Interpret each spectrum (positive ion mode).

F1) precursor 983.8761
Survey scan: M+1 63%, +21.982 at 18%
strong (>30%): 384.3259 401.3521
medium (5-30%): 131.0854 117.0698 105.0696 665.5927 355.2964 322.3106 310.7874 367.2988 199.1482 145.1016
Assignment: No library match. No formula scored well. Low-mass fragments fit 131.0854 C10H11+, 117.0698 C9H9+, 105.0696 C8H9+. Elutes at 17.1 min.

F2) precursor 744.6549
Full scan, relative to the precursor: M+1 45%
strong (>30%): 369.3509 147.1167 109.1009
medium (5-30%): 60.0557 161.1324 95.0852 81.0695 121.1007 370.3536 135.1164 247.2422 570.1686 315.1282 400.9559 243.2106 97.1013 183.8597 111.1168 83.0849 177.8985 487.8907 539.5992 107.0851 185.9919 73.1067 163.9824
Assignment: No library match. No formula scored well. Low-mass fragments fit 161.1324 C12H17+, 147.1167 C11H15+, 135.1164 C10H15+, 121.1007 C9H13+, 111.1168 C8H15+, 109.1009 C8H13+, 107.0851 C8H11+, 97.1013 C7H13+, 95.0852 C7H11+, 83.0849 C6H11+, 81.0695 C6H9+. Elutes at 17.1 min.

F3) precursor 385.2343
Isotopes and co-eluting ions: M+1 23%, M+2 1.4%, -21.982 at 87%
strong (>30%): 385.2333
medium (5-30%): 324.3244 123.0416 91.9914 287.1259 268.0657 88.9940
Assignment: Best ion formula, uncertain: C22H34NaO4+. A better scan would help confirm this. Elutes at 17.1 min.

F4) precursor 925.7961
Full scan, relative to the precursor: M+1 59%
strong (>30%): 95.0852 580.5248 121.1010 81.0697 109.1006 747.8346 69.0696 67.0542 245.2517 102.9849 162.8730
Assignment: Best ion formula, uncertain: C58H105N2O6+. This ion alone may not settle the call. Estimated probability 0.67. Elutes at 17.1 min.
Peaks: m/z 67.0542 C5H7+ | m/z 69.0696 C5H9+ | m/z 81.0697 C6H9+ | m/z 95.0852 C7H11+ | m/z 109.1006 C8H13+ | m/z 121.1010 C9H13+

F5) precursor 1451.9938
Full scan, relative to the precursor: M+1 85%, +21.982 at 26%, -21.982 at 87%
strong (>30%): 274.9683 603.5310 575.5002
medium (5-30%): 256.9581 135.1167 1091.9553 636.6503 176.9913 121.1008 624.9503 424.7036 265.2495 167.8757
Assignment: C79H146NaO17P2+; most likely C79H146O17P2 as [M+Na]+. No structure assigned. Class: Glycerophospholipids. Estimated probability 0.76. Elutes at 17.1 min.
Peaks: m/z 121.1008 C9H13+ | m/z 135.1167 C10H15+ | m/z 176.9913 C3H7NaO5P+ | m/z 256.9581 C3H8NaO8P2+ | m/z 265.2495 C16H34NaO+ | m/z 274.9683 C3H10NaO9P2+

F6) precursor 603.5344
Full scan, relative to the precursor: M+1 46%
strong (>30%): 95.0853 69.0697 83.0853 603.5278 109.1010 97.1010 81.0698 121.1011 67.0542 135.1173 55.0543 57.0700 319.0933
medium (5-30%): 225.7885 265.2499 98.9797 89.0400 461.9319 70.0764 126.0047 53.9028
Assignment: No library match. Tentative formulas, best first: C39H71O4+, score 0.54. The first would be C39H70O4 as [M+H]+. Assuming C39H71O4+: assigned ions: 135.1173 C10H15+, 121.1011 C9H13+, 109.1010 C8H13+, 97.1010 C7H13+, 95.0853 C7H11+, 83.0853 C6H11+, 81.0698 C6H9+, 69.0697 C5H9+, 67.0542 C5H7+, 57.0700 C4H9+, 55.0543 C4H7+. Elutes at 17.1 min.

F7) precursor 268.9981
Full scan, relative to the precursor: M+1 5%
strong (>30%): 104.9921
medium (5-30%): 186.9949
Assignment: Probably not a sample metabolite as such: salt cluster ion, C6H9O6Na4+. Estimated probability 0.97. Elutes at 17.1 min.

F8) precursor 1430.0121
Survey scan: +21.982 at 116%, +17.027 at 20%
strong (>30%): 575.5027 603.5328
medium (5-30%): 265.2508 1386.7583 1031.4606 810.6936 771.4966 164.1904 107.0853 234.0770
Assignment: The ion is C79H147O17P2+. Some main peaks are unassigned, so the spectrum may be mixed. Elutes at 17.1 min.

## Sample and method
Source: Homo sapiens
MS platform: Thermo Q Exactive Orbitrap
Treatment: 13C3 serine tracer
Material: lung cancer cells
Time: 24 hours
Method: reversed phase C18, positive mode
Genotype: wild type
Strain: A549
Data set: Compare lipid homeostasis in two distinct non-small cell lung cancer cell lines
